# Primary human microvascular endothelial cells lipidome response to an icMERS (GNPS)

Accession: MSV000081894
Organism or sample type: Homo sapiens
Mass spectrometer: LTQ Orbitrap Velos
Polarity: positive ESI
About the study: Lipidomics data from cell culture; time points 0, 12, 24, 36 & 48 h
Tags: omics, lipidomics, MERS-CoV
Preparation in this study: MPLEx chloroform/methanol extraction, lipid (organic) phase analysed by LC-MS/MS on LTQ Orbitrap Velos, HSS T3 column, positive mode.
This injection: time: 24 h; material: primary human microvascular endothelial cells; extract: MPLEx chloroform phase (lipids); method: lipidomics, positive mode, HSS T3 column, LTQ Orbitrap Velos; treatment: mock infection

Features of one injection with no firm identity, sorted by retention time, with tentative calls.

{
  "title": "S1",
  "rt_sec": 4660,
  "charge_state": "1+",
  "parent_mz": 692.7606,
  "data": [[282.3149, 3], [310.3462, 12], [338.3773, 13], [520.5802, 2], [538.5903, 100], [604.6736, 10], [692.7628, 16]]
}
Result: Likely inorganic or metal-containing ion. A better scan would help confirm this.

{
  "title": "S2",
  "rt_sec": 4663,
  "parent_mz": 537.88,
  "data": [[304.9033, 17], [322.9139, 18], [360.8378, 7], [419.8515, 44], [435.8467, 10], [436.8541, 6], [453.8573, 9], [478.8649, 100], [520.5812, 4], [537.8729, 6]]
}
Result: Likely inorganic or metal-containing ion.

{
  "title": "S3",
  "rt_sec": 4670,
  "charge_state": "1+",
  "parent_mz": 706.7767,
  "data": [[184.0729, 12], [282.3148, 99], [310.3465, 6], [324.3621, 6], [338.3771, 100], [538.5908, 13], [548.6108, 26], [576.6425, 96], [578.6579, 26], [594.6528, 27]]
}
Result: Unassigned.

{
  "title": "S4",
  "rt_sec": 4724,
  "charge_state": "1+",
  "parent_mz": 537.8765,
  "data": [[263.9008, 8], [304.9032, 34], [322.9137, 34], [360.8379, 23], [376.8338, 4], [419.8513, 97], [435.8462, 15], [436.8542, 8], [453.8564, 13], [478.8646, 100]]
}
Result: Likely inorganic or metal-containing ion.

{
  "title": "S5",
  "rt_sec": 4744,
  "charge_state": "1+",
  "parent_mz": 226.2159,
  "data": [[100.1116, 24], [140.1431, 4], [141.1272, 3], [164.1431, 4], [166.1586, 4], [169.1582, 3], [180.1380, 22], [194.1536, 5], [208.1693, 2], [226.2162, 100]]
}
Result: By mass alone: 166.1586 C11H20N+, 141.1272 C9H17O+, 140.1431 C9H18N+, 100.1116 C6H14N+.

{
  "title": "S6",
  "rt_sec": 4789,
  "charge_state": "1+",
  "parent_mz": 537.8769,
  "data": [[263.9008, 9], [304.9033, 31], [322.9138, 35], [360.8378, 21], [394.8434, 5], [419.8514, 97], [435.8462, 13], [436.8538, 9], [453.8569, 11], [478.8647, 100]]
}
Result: Likely inorganic or metal-containing ion.

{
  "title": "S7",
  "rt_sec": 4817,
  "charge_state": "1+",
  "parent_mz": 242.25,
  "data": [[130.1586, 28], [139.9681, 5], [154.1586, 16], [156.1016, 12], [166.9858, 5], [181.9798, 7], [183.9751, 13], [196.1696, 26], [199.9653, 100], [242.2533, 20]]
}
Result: Unassigned.

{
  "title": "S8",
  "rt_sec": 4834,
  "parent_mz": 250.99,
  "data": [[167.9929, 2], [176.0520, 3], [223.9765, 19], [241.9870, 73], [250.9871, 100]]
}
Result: Likely inorganic or metal-containing ion.

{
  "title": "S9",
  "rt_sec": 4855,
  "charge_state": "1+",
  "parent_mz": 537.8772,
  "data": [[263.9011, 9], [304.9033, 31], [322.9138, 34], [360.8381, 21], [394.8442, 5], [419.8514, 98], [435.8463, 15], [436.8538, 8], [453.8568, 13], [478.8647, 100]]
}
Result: Likely inorganic or metal-containing ion.

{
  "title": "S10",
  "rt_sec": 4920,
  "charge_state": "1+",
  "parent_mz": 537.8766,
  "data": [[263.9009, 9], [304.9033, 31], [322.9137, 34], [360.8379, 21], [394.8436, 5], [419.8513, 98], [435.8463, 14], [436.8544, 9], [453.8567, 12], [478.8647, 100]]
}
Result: Likely inorganic or metal-containing ion.

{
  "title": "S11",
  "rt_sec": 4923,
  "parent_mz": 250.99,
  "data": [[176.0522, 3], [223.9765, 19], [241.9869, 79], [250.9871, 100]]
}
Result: Likely inorganic or metal-containing ion.

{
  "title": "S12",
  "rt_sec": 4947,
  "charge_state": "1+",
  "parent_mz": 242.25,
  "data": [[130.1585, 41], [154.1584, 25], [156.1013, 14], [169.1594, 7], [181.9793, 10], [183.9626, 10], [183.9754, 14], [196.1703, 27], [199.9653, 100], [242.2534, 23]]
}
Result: Unassigned.

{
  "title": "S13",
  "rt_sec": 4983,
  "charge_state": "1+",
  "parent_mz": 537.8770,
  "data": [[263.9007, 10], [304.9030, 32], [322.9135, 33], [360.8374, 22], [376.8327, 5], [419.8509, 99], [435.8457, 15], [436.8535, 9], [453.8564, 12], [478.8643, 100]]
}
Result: Likely inorganic or metal-containing ion.

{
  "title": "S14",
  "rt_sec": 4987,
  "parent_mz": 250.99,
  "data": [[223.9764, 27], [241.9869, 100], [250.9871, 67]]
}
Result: Likely inorganic or metal-containing ion.

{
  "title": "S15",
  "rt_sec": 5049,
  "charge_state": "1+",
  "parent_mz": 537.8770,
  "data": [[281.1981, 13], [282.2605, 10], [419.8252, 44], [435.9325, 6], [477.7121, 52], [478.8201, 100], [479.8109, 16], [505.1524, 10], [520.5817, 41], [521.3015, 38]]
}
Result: Likely inorganic or metal-containing ion. A better scan would help confirm this.

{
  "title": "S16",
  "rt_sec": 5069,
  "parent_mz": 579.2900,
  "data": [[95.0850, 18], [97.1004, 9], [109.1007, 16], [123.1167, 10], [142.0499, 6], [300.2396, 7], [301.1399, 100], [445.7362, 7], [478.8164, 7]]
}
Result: By mass alone: 142.0499 C6H8NO3+, 123.1167 C9H15+, 109.1007 C8H13+, 97.1004 C7H13+, 95.0850 C7H11+.

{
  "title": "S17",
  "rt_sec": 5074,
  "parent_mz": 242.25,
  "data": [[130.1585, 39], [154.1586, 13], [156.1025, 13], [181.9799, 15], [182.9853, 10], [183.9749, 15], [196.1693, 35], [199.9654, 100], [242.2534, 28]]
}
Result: Unassigned.

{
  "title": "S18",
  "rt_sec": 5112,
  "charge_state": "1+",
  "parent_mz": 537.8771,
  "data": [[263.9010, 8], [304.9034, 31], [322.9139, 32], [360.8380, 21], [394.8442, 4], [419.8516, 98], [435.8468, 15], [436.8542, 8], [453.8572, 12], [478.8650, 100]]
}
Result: Likely inorganic or metal-containing ion.

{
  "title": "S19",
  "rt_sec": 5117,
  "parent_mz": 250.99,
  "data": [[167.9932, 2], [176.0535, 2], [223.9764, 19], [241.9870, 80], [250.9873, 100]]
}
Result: Likely inorganic or metal-containing ion.

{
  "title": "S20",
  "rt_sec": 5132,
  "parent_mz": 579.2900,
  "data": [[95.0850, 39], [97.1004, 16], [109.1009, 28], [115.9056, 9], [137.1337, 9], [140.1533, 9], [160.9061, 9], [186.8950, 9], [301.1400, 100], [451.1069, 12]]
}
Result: By mass alone: 109.1009 C8H13+, 97.1004 C7H13+, 95.0850 C7H11+.

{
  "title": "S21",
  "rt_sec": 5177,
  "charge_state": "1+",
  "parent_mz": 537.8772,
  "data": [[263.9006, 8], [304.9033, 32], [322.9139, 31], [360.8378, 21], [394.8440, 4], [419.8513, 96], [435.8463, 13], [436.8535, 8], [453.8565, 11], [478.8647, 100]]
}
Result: Likely inorganic or metal-containing ion.

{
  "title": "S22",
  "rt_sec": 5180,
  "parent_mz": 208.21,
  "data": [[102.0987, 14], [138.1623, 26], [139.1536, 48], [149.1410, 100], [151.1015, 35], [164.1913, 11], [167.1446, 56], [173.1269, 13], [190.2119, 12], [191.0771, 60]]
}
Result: Not annotated.

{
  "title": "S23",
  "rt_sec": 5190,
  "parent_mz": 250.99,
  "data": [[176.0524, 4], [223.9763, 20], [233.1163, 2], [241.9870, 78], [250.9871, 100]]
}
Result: Likely inorganic or metal-containing ion.

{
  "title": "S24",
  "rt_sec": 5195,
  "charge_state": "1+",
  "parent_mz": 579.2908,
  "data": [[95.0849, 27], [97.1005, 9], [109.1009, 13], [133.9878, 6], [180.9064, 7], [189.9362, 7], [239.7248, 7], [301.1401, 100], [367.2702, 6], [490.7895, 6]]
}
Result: By mass alone: 109.1009 C8H13+, 97.1005 C7H13+, 95.0849 C7H11+.

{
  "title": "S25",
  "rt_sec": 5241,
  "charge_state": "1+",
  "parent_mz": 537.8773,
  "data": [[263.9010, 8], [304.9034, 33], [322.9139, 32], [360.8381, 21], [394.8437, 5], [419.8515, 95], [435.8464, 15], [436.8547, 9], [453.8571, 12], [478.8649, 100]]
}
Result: Likely inorganic or metal-containing ion.

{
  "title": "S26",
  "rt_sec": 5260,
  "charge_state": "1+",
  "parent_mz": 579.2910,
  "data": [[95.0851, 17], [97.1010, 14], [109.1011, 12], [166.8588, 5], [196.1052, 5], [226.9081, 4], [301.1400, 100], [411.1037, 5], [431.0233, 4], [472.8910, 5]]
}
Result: By mass alone: 109.1011 C8H13+, 97.1010 C7H13+, 95.0851 C7H11+.

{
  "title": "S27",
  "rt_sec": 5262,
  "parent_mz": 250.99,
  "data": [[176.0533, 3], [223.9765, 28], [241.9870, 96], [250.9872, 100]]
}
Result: Likely inorganic or metal-containing ion.

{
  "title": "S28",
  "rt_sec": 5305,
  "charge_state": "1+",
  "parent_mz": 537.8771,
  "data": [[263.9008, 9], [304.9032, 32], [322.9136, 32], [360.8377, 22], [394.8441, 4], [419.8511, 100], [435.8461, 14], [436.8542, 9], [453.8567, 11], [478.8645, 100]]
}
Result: Likely inorganic or metal-containing ion.

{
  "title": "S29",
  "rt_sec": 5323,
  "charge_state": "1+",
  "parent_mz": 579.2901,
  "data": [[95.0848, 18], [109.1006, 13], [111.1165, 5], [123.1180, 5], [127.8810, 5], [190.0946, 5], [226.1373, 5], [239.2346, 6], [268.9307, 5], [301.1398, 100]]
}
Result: By mass alone: 111.1165 C8H15+, 109.1006 C8H13+, 95.0848 C7H11+.

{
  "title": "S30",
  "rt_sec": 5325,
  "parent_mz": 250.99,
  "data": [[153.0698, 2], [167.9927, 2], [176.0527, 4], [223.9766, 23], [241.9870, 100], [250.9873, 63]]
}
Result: Likely inorganic or metal-containing ion.

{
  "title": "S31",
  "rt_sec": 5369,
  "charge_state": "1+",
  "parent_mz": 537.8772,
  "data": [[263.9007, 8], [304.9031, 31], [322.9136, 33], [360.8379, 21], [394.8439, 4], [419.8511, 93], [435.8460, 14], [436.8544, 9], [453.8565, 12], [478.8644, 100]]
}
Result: Likely inorganic or metal-containing ion.

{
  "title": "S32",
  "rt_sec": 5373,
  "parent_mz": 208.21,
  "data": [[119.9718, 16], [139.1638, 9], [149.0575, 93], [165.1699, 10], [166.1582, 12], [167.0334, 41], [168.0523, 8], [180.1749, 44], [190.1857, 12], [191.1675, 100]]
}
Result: No confident match or formula.

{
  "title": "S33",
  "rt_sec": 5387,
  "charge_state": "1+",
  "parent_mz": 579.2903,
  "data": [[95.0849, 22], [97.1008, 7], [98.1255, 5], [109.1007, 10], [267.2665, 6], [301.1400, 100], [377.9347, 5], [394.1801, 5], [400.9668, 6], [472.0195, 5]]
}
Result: By mass alone: 109.1007 C8H13+, 97.1008 C7H13+, 95.0849 C7H11+.

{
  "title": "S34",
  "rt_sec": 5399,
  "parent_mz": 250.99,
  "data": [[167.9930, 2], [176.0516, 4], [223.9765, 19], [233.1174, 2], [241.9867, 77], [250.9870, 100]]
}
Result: Likely inorganic or metal-containing ion.
